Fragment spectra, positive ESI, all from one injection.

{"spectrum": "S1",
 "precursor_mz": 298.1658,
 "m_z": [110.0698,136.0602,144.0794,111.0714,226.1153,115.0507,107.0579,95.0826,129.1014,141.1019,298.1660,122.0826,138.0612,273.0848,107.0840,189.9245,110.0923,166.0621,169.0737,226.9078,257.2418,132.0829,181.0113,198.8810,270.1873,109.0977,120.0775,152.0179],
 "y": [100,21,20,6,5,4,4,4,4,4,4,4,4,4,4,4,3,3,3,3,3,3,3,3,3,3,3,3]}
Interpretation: Fragment formulas: 144.0794 C10H10N+, 136.0602 C5H6N5+, 110.0698 C5H8N3+, 107.0579 C6H7N2+. Likely formula C16H19N5O ([M+H]+, ion C16H20N5O+). Retention time: 1.6 min.
Ranked candidates for C16H19N5O [M+H]+: 0.07 NC(Cc1cnc[nH]1)C(=O)NCCc1cc2ccccc2[nH]1 | 0.05 NC(Cc1cnc[nH]1)C(=O)NCCc1c[nH]c2ccccc12 | 0.88 other

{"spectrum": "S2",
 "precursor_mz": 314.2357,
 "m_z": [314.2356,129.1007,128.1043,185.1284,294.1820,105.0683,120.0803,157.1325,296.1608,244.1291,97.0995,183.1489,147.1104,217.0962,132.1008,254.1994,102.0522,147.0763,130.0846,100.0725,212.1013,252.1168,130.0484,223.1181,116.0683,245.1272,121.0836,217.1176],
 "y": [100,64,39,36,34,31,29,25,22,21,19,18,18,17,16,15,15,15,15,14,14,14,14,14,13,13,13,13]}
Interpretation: Fragments with one fitting formula: 147.1104 C6H15N2O2+, 97.0995 C7H13+. Retention time: 4.6 min.

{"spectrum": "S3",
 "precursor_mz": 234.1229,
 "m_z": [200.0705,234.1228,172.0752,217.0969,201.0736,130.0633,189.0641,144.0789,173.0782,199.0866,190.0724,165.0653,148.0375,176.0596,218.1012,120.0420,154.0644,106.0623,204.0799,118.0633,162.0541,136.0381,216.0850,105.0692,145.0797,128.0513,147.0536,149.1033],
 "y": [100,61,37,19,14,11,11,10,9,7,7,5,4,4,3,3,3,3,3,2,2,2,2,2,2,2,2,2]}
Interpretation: Neutral losses: NH3 to 217.0969, C2H7N to 189.0641. Tentative composition C12H16N3O2+. Retention time: 4.8 min.

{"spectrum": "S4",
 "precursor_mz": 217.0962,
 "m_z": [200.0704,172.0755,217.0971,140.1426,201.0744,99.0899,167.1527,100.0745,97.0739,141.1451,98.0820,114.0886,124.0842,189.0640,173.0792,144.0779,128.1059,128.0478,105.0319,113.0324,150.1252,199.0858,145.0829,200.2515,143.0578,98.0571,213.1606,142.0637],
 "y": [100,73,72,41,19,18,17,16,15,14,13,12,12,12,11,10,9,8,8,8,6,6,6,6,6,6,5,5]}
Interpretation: Neutral losses: NH3 to 200.0704, C2H4 to 189.0640, CH3NO to 172.0755. Peaks explained: 200.0704 C12H10NO2+, 189.0640 C10H9N2O2+, 172.0755 C11H10NO+, 97.0739 C5H9N2+. Tentative composition C12H13N2O2+. Retention time: 4.9 min.

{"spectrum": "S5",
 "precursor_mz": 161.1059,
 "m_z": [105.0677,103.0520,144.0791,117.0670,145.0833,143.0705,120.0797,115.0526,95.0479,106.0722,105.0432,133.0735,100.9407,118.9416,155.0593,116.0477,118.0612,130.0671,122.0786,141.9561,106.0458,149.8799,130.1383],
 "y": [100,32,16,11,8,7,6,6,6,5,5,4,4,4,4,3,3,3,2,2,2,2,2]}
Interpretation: Neutral losses: NH3 to 144.0791. Assigned ions: 144.0791 C10H10N+, 120.0797 C8H10N+, 115.0526 C9H7+, 105.0677 C8H9+, 105.0432 C6H5N2+, 103.0520 C8H7+. Likely formula C10H12N2 ([M+H]+, ion C10H13N2+). Retention time: 4.9 min.

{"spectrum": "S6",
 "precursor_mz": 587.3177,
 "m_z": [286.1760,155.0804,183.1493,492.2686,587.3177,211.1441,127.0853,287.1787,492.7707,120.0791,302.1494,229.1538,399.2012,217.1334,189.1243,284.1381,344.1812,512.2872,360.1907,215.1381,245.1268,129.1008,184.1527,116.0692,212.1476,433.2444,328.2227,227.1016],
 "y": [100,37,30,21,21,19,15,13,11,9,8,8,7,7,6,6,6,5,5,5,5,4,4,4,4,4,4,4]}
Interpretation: Likely formula C29H42N6O7 ([M+H]+, ion C29H43N6O7+). Class: Polypeptides. A better scan would help confirm this. Retention time: 5.2 min.
Ranked candidates for C29H42N6O7 [M+H]+: 0.10 CC(C)CC(NC(=O)C1CCCN1C(=O)C(Cc1ccccc1)NC(=O)C1CCCN1C(=O)CN)C(=O)NCC(=O)O (in silico) | 0.05 CCC(C)C(NC(=O)C1CCCN1C(=O)C(Cc1ccccc1)NC(=O)C1CCCN1C(=O)CN)C(=O)NCC(=O)O (in silico) | 0.85 other

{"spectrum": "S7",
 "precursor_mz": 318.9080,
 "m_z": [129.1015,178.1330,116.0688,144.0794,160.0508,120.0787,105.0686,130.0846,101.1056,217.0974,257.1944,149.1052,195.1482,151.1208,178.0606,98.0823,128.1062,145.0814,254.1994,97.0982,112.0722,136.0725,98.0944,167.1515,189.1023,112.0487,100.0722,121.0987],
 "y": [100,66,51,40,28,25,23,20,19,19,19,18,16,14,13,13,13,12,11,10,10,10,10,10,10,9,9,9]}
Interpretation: Fragments with one fitting formula: 116.0688 C5H10NO2+, 101.1056 C5H13N2+, 98.0944 C6H12N+. Retention time: 5.9 min.

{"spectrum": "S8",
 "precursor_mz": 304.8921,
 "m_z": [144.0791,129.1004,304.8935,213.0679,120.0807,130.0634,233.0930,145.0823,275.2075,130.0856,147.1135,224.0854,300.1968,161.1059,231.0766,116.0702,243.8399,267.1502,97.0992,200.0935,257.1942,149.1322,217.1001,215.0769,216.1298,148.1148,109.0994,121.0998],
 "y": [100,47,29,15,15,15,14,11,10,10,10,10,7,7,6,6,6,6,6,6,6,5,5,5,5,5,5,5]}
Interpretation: Fragments with one fitting formula: 97.0992 C7H13+. Retention time: 6.0 min.

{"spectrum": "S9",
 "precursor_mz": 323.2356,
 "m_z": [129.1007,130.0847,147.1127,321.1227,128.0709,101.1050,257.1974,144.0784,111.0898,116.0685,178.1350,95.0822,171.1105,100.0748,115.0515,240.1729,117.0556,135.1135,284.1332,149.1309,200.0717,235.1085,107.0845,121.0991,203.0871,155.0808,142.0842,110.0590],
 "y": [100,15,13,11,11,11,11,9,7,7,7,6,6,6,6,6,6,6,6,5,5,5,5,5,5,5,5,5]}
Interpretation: Fragments with one fitting formula: 116.0685 C5H10NO2+, 101.1050 C5H13N2+. Retention time: 6.2 min.

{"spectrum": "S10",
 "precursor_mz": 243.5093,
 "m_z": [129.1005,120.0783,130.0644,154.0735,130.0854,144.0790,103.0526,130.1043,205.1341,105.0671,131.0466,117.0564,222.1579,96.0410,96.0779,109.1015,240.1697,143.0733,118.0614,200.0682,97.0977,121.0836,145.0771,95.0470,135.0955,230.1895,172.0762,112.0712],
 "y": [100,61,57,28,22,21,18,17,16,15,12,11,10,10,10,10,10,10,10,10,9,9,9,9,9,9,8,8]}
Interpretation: No confident match or formula. Retention time: 6.3 min.

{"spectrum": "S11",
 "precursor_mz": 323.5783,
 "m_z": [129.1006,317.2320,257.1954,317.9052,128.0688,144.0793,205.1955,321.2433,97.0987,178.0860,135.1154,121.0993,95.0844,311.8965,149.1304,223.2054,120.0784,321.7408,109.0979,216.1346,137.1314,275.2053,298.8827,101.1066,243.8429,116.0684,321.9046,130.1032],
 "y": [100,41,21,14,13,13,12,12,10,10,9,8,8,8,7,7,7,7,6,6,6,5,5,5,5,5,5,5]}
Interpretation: Fragments with one fitting formula: 101.1066 C5H13N2+, 97.0987 C7H13+. Retention time: 6.4 min.

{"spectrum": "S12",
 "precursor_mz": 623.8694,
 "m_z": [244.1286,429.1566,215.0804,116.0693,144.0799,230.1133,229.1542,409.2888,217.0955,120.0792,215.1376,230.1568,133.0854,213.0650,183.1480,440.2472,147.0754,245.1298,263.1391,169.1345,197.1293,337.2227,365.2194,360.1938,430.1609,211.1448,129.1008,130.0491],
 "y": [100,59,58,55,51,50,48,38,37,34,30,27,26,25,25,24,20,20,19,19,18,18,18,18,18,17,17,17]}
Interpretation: Fragments with one fitting formula: 116.0693 C5H10NO2+. Retention time: 6.7 min.

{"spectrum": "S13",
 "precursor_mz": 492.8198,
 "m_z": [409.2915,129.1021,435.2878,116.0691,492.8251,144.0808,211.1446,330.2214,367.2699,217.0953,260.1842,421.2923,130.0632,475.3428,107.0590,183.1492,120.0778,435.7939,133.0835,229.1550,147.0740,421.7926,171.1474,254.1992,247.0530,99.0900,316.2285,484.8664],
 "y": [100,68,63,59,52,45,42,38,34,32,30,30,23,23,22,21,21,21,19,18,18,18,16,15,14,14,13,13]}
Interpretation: Fragments with one fitting formula: 147.0740 C5H11N2O3+, 116.0691 C5H10NO2+, 99.0900 C5H11N2+. Retention time: 6.8 min.

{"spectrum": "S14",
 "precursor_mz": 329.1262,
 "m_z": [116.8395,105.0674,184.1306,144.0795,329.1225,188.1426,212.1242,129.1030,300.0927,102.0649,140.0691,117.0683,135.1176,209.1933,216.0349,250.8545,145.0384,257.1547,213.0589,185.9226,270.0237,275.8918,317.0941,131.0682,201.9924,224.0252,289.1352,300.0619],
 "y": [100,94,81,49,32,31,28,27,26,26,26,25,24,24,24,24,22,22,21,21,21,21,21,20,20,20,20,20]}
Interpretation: Fragments with one fitting formula: 135.1176 C10H15+, 129.1030 C6H13N2O+. Retention time: 8.5 min.

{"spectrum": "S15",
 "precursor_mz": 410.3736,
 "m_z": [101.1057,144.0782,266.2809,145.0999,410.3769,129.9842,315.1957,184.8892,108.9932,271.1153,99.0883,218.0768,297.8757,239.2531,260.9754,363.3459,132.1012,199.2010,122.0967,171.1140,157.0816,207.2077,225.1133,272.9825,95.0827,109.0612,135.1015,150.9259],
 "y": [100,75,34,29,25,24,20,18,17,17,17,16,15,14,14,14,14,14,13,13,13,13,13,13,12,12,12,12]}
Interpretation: Fragments with one fitting formula: 122.0967 C8H12N+, 101.1057 C5H13N2+. Retention time: 11.3 min.

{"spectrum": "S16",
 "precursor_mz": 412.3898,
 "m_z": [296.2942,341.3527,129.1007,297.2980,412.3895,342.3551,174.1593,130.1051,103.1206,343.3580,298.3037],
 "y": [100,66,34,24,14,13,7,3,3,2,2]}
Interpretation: Assigned ions: 341.3527 C21H45N2O+, 296.2942 C19H38NO+, 174.1593 C8H20N3O+, 129.1007 C6H13N2O+. Tentative composition C24H50N3O2+. Retention time: 12.0 min.

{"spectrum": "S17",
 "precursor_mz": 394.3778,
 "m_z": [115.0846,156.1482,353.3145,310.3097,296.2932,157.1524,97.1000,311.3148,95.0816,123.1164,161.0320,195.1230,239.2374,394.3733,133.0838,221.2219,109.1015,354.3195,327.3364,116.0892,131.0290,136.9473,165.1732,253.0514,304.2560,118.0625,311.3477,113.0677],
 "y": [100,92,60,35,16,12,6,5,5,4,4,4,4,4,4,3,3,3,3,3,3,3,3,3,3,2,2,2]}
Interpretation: Fragments with one fitting formula: 115.0846 C5H11N2O+, 97.1000 C7H13+. Retention time: 12.4 min.

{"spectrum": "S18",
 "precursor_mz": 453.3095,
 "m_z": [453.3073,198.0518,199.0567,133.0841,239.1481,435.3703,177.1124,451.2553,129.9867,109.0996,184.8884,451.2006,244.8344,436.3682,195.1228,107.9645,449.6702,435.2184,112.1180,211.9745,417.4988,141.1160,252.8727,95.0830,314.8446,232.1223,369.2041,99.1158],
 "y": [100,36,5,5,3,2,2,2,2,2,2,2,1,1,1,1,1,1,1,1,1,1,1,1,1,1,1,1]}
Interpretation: Likely formula C26H42N2O3 ([M+Na]+, ion C26H42N2NaO3+). This ion alone may not settle the call. Retention time: 12.8 min.

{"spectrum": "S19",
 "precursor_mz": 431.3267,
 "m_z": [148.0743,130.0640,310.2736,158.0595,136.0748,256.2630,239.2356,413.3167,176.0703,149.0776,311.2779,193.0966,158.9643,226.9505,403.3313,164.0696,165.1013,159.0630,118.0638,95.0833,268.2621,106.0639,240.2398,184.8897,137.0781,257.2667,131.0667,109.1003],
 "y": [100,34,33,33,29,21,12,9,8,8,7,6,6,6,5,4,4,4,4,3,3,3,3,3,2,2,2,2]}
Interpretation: Fragments: 148.0743 C9H10NO+, 130.0640 C9H8N+. Likely formula C26H42N2O3 ([M+H]+, ion C26H43N2O3+). Retention time: 12.8 min.
Ranked candidates for C26H42N2O3 [M+H]+: 0.19 CCCCCCCCCCCCCCCC(=O)NCCC(=O)c1ccccc1NC=O (in silico) | 0.81 other

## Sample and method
Organism: Xenorhabdus
Acquired on: impact
Preparation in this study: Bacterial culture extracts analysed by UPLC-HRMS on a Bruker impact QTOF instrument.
Project: Xenorhabdus Photorhabdus GoetheUni
Keywords: Xenorhabdus, Photorhabus
Repository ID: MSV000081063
